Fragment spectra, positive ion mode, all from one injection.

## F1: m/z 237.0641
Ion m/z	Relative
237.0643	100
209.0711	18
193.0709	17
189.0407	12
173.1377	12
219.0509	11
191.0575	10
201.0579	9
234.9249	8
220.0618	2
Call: Likely metal adduct ion. This scan alone may not settle the call. Elutes at 244 s.

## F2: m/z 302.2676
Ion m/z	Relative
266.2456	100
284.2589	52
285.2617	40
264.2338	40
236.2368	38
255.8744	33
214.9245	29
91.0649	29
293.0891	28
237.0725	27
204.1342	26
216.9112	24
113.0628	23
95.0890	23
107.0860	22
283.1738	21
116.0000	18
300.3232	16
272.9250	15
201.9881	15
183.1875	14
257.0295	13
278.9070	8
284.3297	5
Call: Ion formula probably C17H36NO3+. Some main peaks are unassigned, so the spectrum may be mixed. Elutes at 274 s.

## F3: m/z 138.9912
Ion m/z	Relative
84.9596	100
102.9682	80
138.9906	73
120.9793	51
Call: Probably not a sample metabolite as such: calcium adduct ion, CaCH7O5+. Elutes at 255 s.

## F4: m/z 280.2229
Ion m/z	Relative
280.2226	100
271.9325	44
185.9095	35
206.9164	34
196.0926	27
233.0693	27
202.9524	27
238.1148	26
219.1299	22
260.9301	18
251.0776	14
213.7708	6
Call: Ion formula probably C15H31NNaO2+. This ion alone may not settle the call. Some main peaks are unassigned, so the spectrum may be mixed. Elutes at 343 s.

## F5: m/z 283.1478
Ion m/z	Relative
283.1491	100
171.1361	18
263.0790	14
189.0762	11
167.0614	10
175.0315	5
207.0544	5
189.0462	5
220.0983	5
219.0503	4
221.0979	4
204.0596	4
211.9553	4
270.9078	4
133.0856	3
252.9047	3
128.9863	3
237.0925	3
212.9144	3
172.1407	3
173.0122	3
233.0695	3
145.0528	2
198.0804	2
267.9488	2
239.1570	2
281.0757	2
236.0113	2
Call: Precursor loses CO2 to 239.1570. Elutes at 283 s.

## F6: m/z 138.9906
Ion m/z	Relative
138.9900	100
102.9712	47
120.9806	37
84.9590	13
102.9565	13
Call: Probably not a sample metabolite as such: calcium adduct ion, CaCH7O5+. Elutes at 244 s.

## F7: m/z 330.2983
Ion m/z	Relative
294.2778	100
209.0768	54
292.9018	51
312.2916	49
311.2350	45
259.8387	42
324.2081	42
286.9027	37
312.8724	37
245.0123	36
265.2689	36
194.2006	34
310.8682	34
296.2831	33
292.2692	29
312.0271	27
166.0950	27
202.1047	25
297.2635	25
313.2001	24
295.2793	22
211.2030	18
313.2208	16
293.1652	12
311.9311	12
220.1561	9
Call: Ion formula probably C19H40NO3+. This scan alone may not settle the call. Some main peaks are unassigned, so the spectrum may be mixed. Elutes at 307 s.

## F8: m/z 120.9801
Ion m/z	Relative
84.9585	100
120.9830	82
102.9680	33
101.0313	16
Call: Likely inorganic or metal-containing ion. This scan alone may not settle the call. Elutes at 246 s.

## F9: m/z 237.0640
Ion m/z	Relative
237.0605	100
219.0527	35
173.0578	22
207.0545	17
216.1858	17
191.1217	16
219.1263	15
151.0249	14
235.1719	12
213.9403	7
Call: Likely metal adduct ion. This scan alone may not settle the call. Elutes at 245 s.

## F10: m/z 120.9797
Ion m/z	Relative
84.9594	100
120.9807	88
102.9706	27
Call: Probably not a sample metabolite as such: calcium adduct ion, CaCH5O4+. This scan alone may not settle the call. Elutes at 253 s.

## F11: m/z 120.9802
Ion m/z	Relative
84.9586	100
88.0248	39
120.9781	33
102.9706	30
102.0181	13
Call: Probably not a sample metabolite as such: calcium adduct ion, CaCH5O4+. This scan alone may not settle the call. Elutes at 251 s.

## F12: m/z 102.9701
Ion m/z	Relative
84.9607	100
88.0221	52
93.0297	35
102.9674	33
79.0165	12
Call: Likely inorganic or metal-containing ion. This scan alone may not settle the call. Elutes at 249 s.

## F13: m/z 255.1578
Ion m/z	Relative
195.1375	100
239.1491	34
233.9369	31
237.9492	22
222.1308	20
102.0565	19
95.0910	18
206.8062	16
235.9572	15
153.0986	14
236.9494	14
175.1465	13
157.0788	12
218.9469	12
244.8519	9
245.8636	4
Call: Ion formula probably C12H24NaO4+. This scan alone may not settle the call. Some main peaks are unassigned, so the spectrum may be mixed. Elutes at 270 s.

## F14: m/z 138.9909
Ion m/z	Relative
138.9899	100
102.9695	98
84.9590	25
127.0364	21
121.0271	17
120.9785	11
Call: Probably not a sample metabolite as such: calcium adduct ion, CaCH7O5+. This scan alone may not settle the call. Elutes at 252 s.

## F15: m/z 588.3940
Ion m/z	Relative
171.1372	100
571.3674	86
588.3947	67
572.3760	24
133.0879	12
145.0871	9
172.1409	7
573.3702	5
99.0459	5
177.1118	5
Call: Tentatively CCCCCCCC(=O)OCCOCCOCCOCCOCC(O)COCCOCCOCCOCCO or a related isomer (C27H54O12, [M+NH4]+). Elutes at 284 s.
Chance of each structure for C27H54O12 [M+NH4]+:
CCCCCCCC(=O)OCCOCCOCCOCCOCC(O)COCCOCCOCCOCCO: 0.14
CCCCCCCC(=O)OCCOCCOCCOCCOCCOCCOCCOCCOCC(O)CO: 0.04
CCCCC(CC)C(=O)OCCOCCOCCOCCOCC(O)COCCOCCOCCOCCO (in silico): 0.03
CCCCCCCC(=O)OCCOCC(O)COCCOCCOCCOCCOCCOCCOCCO (in silico): 0.03
not listed: 0.76
Annotated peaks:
99.0459: C5H7O2+
145.0871: C7H13O3+
171.1372: C10H19O2+
177.1118: C8H17O4+
571.3674: C27H55O12+ (loss of NH3)
588.3947: C27H58NO12+ precursor

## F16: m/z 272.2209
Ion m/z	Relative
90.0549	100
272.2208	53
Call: C15H30NO3+; most likely C15H29NO3 as [M+H]+. No structure assigned. Class: Carboxylic acids and derivatives. This scan alone may not settle the call. Elutes at 342 s.
Chance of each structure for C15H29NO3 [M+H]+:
N-Dodecanoyl-N-methylglycine, CCCCCCCCCCCC(=O)N(C)CC(=O)O: 0.19
2-(dodecanoylamino)propanoic acid, CCCCCCCCCCCC(=O)NC(C)C(=O)O: 0.04
not listed: 0.77
Annotated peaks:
90.0549: C3H8NO2+
272.2208: C15H30NO3+ precursor

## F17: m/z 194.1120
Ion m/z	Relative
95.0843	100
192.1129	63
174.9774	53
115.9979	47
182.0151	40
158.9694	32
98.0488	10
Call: Likely inorganic or metal-containing ion. This scan alone may not settle the call. Elutes at 344 s.

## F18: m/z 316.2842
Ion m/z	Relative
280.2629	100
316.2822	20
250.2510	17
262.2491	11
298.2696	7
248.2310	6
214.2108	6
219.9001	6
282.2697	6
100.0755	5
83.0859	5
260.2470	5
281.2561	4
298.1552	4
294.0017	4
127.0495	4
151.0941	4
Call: Ion formula probably C18H38NO3+. Elutes at 287 s.
Annotated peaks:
83.0859: C6H11+
100.0755: C5H10NO+
250.2510: C17H32N+ (loss of CH6O3)
280.2629: C18H34NO+ (loss of 2 H2O)
316.2822: C18H38NO3+ precursor

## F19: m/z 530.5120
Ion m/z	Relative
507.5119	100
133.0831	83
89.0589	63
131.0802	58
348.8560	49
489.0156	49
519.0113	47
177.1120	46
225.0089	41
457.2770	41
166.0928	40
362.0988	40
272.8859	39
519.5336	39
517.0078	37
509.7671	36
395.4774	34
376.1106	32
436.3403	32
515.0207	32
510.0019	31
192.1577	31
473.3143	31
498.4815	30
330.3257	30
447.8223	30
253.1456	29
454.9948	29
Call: Precursor loses CH4O to 498.4815. Small ions: 131.0802 C5H11N2O2+, 89.0589 C4H9O2+. Often a marker: 89.0589 (polyethylene glycol unit); isomers are possible. Elutes at 260 s.

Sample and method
Source: Homo sapiens
MS platform: maXis
Clinical group: healthy
Material: facial skin swab
Method: C18 reverse phase, ESI positive, maXis
Extract: ethanol-water 1:1
Study: Shiseido skin samples
Repository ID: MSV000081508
